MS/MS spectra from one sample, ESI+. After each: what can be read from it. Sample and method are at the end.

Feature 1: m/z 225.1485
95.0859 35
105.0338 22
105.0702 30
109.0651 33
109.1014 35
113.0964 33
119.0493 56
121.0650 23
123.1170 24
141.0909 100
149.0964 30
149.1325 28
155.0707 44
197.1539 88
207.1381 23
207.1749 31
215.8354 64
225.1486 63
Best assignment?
C13H21O3+; most likely C13H20O3 as [M+H]+. No structure assigned. Eluted at 15.9 min.
Peaks:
  225.1486: precursor
  207.1381: C13H19O2+ (loss of H2O)
  197.1539: C12H21O2+ (loss of CO)
  155.0707: C8H11O3+ (loss of C5H10)
  149.1325: C11H17+ (loss of C2H4O3)
  149.0964: C10H13O+ (loss of C3H8O2)
  141.0909: C8H13O2+ (loss of C5H8O)
  123.1170: C9H15+
  121.0650: C8H9O+
  119.0493: C8H7O+
  113.0964: C7H13O+
  109.1014: C8H13+
  109.0651: C7H9O+
  105.0702: C8H9+
  105.0338: C7H5O+
  95.0859: C7H11+

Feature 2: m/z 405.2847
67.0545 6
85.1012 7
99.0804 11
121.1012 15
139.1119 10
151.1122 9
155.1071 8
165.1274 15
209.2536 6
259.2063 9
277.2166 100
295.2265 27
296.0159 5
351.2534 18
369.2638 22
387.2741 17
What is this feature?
Tentatively the lipid MG 18:1;O3 (C21H40O7, [M+H]+). Eluted at 15.9 min.
Peaks:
  387.2741: C21H39O6+ (loss of H2O)
  369.2638: C21H37O5+ (loss of 2 H2O)
  351.2534: C21H35O4+ (loss of 3 H2O)
  295.2265: C18H31O3+
  277.2166: C18H29O2+
  259.2063: C18H27O+
  165.1274: C11H17O+
  155.1071: C9H15O2+
  151.1122: C10H15O+
  139.1119: C9H15O+
  121.1012: C9H13+
  99.0804: C6H11O+
  85.1012: C6H13+
  67.0545: C5H7+

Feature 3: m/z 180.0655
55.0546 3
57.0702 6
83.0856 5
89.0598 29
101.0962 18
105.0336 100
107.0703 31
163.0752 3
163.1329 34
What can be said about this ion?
Ion formula C9H10NO3+; adduct and structure open. Eluted at 15.9 min.

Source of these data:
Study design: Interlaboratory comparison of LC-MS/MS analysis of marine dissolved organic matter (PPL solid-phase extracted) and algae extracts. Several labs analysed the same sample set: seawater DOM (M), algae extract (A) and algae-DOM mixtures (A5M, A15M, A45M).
This injection: method: laboratory 24; run type: pooled QC
Data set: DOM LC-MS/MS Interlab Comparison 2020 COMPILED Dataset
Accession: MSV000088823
